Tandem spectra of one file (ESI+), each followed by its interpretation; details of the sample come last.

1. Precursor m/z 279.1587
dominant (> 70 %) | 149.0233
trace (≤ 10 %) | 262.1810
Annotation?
Ion C16H23O4+, likely [M+H]+ of C16H22O4; structure open. Likely class: Benzene and substituted derivatives. Estimated probability 0.98. It comes off at 891 s.
Chance of each structure for C16H22O4 [M+H]+: Dibutyl phthalate, CCCCOC(=O)c1ccccc1C(=O)OCCCC 30%; Diisobutyl phthalate, CC(C)COC(=O)c1ccccc1C(=O)OCC(C)C 11%; MEHP, CCCCC(CC)COC(=O)c1ccccc1C(=O)O 7%; Octyl hydrogen phthalate, CCCCCCCCOC(=O)c1ccccc1C(=O)O 5%; something else 47%
Peak assignments: 149.0233 = C8H5O3+ loss of C8H18O

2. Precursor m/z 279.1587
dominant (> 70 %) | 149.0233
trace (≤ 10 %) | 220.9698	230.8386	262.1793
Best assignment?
Ion C16H23O4+, likely [M+H]+ of C16H22O4; structure open. Likely class: Benzene and substituted derivatives. Estimated probability 0.97. It comes off at 870 s.
Chance of each structure for C16H22O4 [M+H]+: Dibutyl phthalate, CCCCOC(=O)c1ccccc1C(=O)OCCCC 30%; Diisobutyl phthalate, CC(C)COC(=O)c1ccccc1C(=O)OCC(C)C 11%; MEHP, CCCCC(CC)COC(=O)c1ccccc1C(=O)O 7%; Octyl hydrogen phthalate, CCCCCCCCOC(=O)c1ccccc1C(=O)O 5%; something else 47%
Peak assignments: 149.0233 = C8H5O3+ loss of C8H18O

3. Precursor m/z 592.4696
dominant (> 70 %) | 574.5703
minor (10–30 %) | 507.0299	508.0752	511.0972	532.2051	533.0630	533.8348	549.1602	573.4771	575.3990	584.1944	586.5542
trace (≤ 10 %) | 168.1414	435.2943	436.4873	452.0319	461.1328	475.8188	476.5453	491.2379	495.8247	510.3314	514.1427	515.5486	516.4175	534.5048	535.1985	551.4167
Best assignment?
The ion is C32H67NO6P+. This scan alone may not settle the call. It comes off at 885 s.

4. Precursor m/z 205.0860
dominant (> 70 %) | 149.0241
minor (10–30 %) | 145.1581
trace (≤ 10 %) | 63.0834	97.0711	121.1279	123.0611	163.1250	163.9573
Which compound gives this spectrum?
Tentative composition C12H13O3+. This scan alone may not settle the call. Estimated probability 0.69. It comes off at 877 s.
Peak assignments: 149.0241 = C8H5O3+ loss of C4H8

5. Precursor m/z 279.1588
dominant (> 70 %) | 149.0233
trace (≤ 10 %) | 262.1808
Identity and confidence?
[M+H]+ of C16H22O4; a weak lead is Dibutyl phthalate, CCCCOC(=O)c1ccccc1C(=O)OCCCC or something close to it. Likely class: Benzene and substituted derivatives. Estimated probability 0.52. It comes off at 840 s.
Chance of each structure for C16H22O4 [M+H]+: Dibutyl phthalate, CCCCOC(=O)c1ccccc1C(=O)OCCCC 52%; Diisobutyl phthalate, CC(C)COC(=O)c1ccccc1C(=O)OCC(C)C 7%; MEHP, CCCCC(CC)COC(=O)c1ccccc1C(=O)O 5%; something else 36%
Peak assignments: 149.0233 = C8H5O3+ loss of C8H18O

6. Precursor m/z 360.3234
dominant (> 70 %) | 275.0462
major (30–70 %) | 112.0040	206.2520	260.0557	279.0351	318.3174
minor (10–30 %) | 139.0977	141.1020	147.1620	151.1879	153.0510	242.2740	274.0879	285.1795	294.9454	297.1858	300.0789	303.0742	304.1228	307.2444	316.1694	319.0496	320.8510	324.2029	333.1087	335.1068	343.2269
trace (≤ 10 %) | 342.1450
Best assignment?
The ion is C22H43NNaO+. This ion alone may not settle the call. Much of the strong signal is not assigned to this ion. It comes off at 845 s.

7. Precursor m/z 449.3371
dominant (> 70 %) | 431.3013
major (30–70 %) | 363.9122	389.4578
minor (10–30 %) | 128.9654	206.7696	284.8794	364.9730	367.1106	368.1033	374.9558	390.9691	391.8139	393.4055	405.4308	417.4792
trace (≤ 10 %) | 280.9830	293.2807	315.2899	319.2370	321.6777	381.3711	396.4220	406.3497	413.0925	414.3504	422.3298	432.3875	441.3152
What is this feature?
Tentative composition C26H45N2O4+. This scan alone may not settle the call. Much of the strong signal is not assigned to this ion. It comes off at 848 s.

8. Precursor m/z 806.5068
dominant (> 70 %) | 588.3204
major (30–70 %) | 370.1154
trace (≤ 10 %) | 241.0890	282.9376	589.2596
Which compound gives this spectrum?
Ion C48H69N3NaO6+, likely [M+Na]+ of C48H69N3O6; structure open. Likely class: Benzene and substituted derivatives. This scan alone may not settle the call. Estimated probability 0.75. It comes off at 865 s.
Chance of each structure for C48H69N3O6 [M+Na]+: Irganox 3114, CC(C)(C)c1cc(Cn2c(=O)n(Cc3cc(C(C)(C)C)c(O)c(C(C)(C)C)c3)c(=O)n(Cc3cc(C(C)(C)C)c(O)c(C(C)(C)C)c3)c2=O)cc(C(C)(C)C)c1O 30%; something else 70%
Peak assignments: 588.3204 = C36H43N3NaO3+; 370.1154 = C20H17N3NaO3+

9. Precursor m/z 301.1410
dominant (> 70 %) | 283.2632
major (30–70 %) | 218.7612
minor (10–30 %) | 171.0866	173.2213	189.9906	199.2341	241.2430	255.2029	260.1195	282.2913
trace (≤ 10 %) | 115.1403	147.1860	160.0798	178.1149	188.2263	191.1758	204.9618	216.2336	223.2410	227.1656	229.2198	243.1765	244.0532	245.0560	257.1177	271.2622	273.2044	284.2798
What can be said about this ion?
The ion is C16H22NaO4+. This ion alone may not settle the call. Much of the strong signal is not assigned to this ion. It comes off at 860 s.

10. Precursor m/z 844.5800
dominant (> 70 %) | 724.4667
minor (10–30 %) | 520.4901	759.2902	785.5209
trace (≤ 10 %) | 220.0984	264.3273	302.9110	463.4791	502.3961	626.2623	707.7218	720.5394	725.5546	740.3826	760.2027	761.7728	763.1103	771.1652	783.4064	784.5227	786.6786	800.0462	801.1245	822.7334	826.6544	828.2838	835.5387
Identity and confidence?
Tentative composition C49H83NO8P+. This scan alone may not settle the call. Much of the strong signal is not assigned to this ion. It comes off at 874 s.

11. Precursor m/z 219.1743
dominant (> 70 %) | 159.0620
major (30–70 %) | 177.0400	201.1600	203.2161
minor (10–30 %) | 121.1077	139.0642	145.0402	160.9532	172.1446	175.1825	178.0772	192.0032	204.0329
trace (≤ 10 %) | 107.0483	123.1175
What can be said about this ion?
Tentative composition C15H23O+. This scan alone may not settle the call. Much of the strong signal is not assigned to this ion. It comes off at 878 s.

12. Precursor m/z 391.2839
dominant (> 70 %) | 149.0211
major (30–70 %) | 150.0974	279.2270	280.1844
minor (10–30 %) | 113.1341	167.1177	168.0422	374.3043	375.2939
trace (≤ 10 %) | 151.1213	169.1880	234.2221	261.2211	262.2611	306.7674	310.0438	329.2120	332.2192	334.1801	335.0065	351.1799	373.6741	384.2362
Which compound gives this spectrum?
Tentative composition C24H39O4+. Much of the strong signal is not assigned to this ion. It comes off at 851 s.

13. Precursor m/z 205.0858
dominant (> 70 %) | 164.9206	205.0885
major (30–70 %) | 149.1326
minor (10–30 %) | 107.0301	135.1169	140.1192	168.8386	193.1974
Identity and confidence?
The ion is C12H13O3+. This scan alone may not settle the call. It comes off at 843 s.

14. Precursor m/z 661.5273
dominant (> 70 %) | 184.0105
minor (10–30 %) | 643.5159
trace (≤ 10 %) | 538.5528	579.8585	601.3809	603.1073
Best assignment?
Tentative composition C36H74N2O6P+. This scan alone may not settle the call. It comes off at 900 s.

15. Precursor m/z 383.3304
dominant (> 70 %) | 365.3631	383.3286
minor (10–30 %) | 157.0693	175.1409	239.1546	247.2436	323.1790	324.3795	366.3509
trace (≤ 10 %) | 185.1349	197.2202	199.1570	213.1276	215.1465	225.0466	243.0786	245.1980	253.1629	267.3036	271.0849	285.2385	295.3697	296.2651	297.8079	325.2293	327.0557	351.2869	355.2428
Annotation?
Tentative composition C27H43O+. This scan alone may not settle the call. Much of the strong signal is not assigned to this ion. It comes off at 850 s.

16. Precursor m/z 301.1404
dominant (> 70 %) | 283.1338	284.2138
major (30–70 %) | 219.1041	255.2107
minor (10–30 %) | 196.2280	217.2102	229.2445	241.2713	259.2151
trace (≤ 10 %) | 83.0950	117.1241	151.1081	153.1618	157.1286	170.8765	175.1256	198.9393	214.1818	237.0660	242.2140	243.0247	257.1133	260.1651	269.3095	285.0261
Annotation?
Tentative composition C16H22NaO4+. This scan alone may not settle the call. Much of the strong signal is not assigned to this ion. It comes off at 896 s.

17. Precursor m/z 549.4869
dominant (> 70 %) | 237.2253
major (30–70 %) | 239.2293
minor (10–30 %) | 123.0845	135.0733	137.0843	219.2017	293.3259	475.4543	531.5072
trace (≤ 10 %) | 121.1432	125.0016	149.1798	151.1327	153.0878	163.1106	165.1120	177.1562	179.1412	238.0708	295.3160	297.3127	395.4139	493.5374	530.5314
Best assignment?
The ion is C35H65O4+. This scan alone may not settle the call. Much of the strong signal is not assigned to this ion. It comes off at 887 s.

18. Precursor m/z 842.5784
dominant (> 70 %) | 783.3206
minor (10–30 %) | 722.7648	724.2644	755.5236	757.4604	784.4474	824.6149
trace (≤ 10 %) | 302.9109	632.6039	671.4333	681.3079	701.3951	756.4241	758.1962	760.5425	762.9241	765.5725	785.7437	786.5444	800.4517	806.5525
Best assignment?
Tentative composition C50H76N5O6+. This ion alone may not settle the call. It comes off at 873 s.

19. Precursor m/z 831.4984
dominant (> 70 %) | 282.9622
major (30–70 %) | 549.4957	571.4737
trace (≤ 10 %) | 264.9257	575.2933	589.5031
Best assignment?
A weak lead: PI 32:1, C41H77O13P, [M+Na]+. This scan alone may not settle the call. Estimated probability 0.67. It comes off at 889 s.
Peak assignments: 589.5031 = C34H69O7+; 571.4737 = C37H63O4+

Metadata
Source: Homo sapiens
Instrument: LTQ Velos ETD
Material: blood plasma
Method: LC-MS/MS lipidomics positive mode
Clinical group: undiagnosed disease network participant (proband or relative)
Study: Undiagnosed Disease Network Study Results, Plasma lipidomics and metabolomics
